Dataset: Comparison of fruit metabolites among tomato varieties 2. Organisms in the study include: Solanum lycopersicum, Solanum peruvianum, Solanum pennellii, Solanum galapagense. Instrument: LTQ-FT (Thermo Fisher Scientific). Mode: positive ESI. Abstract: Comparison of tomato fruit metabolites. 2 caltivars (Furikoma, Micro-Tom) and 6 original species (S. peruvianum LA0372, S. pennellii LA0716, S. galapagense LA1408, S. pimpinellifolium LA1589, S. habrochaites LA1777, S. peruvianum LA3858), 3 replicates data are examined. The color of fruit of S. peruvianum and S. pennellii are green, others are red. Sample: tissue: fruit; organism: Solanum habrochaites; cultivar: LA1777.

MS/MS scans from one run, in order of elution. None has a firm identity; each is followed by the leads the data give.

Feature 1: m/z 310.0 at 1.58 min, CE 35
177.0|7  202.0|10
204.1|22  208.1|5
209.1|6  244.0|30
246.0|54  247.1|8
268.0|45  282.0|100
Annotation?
Likely inorganic or metal-containing ion. This scan alone may not settle the call.

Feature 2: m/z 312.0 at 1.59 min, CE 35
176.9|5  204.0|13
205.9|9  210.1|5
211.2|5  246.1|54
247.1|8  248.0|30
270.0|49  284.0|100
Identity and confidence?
Likely inorganic or metal-containing ion. This scan alone may not settle the call.

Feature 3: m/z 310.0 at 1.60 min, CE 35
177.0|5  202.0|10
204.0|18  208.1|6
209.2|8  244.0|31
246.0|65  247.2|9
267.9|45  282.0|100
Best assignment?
Likely inorganic or metal-containing ion. This scan alone may not settle the call.

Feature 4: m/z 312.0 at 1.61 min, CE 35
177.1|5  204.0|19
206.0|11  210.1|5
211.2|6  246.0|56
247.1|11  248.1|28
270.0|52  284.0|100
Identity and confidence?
Likely inorganic or metal-containing ion. This scan alone may not settle the call.

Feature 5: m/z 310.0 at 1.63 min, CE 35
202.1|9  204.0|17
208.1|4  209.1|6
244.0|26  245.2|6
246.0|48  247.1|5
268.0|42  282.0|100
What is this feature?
Likely inorganic or metal-containing ion. This scan alone may not settle the call.

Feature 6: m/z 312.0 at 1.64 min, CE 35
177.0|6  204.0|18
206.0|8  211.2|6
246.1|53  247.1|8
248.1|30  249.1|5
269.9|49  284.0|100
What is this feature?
Likely inorganic or metal-containing ion. This scan alone may not settle the call.

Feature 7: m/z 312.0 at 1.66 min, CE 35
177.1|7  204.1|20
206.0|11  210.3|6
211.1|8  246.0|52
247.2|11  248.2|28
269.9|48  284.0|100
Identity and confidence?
Likely inorganic or metal-containing ion.

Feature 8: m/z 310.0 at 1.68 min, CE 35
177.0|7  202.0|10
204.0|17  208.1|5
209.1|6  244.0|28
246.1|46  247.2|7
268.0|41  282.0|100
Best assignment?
Likely inorganic or metal-containing ion. This scan alone may not settle the call.

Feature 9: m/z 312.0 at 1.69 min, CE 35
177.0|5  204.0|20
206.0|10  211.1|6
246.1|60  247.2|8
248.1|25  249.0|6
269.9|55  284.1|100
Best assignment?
Likely inorganic or metal-containing ion. This scan alone may not settle the call.

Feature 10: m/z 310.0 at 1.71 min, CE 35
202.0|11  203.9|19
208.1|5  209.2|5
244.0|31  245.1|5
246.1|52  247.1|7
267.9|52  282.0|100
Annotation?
Likely inorganic or metal-containing ion. This scan alone may not settle the call.

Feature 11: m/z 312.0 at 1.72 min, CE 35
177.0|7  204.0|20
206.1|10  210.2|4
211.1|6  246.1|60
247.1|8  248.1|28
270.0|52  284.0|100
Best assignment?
Likely inorganic or metal-containing ion. This scan alone may not settle the call.

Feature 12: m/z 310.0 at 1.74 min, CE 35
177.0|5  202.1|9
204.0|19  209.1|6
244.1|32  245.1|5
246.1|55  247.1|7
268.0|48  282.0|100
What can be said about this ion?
Likely inorganic or metal-containing ion. This scan alone may not settle the call.

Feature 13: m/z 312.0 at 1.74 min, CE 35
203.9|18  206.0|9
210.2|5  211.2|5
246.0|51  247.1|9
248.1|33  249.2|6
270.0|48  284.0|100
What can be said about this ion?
Likely inorganic or metal-containing ion. This scan alone may not settle the call.

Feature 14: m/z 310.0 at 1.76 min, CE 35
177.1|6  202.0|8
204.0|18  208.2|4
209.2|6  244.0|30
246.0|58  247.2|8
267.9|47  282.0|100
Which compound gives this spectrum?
Likely inorganic or metal-containing ion. This scan alone may not settle the call.

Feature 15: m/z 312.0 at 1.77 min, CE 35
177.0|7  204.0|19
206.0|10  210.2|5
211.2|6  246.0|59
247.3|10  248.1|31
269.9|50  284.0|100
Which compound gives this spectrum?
Likely inorganic or metal-containing ion. This scan alone may not settle the call.

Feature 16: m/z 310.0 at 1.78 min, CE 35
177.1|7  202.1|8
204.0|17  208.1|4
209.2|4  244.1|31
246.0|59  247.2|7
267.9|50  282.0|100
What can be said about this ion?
Likely inorganic or metal-containing ion. This scan alone may not settle the call.

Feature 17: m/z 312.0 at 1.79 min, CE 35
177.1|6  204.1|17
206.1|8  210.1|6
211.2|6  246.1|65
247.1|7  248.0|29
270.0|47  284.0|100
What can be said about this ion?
Likely inorganic or metal-containing ion. This scan alone may not settle the call.

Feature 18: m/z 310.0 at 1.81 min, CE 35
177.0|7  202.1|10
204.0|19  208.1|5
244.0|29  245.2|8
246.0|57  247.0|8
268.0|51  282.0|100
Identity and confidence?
Likely inorganic or metal-containing ion. This scan alone may not settle the call.

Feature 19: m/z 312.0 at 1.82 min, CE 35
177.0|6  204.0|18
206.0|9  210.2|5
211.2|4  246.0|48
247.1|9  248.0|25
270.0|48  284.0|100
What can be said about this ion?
Likely inorganic or metal-containing ion. This scan alone may not settle the call.

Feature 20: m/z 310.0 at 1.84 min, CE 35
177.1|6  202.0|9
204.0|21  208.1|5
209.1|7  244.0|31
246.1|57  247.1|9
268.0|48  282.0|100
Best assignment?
Likely inorganic or metal-containing ion. This scan alone may not settle the call.

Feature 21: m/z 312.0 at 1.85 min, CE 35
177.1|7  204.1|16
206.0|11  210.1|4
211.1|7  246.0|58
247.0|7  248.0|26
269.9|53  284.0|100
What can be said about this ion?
Likely inorganic or metal-containing ion. This scan alone may not settle the call.

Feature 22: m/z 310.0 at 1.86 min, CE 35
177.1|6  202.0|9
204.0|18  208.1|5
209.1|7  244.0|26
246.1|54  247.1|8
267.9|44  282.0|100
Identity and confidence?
Likely inorganic or metal-containing ion. This scan alone may not settle the call.

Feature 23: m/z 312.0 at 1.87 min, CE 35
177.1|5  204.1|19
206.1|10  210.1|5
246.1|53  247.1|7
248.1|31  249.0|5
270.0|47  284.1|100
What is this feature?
Likely inorganic or metal-containing ion. This scan alone may not settle the call.

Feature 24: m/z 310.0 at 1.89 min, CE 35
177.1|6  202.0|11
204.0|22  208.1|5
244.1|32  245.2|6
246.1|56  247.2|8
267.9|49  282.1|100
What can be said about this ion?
Likely inorganic or metal-containing ion. This scan alone may not settle the call.

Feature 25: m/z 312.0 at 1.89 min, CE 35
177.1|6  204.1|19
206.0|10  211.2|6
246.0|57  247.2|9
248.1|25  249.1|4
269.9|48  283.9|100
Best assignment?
Likely inorganic or metal-containing ion. This scan alone may not settle the call.

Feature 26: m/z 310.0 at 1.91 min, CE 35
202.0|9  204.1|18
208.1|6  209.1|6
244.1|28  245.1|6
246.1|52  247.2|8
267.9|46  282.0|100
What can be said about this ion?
Likely inorganic or metal-containing ion. This scan alone may not settle the call.

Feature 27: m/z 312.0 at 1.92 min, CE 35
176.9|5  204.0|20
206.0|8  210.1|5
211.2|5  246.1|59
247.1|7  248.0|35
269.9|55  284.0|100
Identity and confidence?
Likely inorganic or metal-containing ion. This scan alone may not settle the call.

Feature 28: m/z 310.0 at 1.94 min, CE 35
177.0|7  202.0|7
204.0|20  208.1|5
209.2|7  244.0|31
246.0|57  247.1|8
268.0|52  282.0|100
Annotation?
Likely inorganic or metal-containing ion. This scan alone may not settle the call.

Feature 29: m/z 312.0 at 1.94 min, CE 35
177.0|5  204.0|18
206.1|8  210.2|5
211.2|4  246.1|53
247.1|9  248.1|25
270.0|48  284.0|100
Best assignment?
Likely inorganic or metal-containing ion. This scan alone may not settle the call.

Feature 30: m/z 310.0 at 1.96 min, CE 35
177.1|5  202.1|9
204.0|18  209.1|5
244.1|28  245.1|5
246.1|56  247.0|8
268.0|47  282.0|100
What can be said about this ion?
Likely inorganic or metal-containing ion. This scan alone may not settle the call.

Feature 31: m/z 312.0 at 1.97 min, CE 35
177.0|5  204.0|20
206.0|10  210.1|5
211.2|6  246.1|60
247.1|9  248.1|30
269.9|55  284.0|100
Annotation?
Likely inorganic or metal-containing ion. This scan alone may not settle the call.

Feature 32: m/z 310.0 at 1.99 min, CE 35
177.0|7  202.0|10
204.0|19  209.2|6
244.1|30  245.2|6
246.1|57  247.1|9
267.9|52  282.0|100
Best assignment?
Likely inorganic or metal-containing ion. This scan alone may not settle the call.

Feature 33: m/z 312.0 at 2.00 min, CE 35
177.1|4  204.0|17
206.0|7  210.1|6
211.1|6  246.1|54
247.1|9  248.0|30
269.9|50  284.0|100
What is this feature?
Likely inorganic or metal-containing ion. This scan alone may not settle the call.

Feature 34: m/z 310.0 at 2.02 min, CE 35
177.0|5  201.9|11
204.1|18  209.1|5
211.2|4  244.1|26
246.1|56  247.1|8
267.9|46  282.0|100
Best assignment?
Likely inorganic or metal-containing ion. This scan alone may not settle the call.
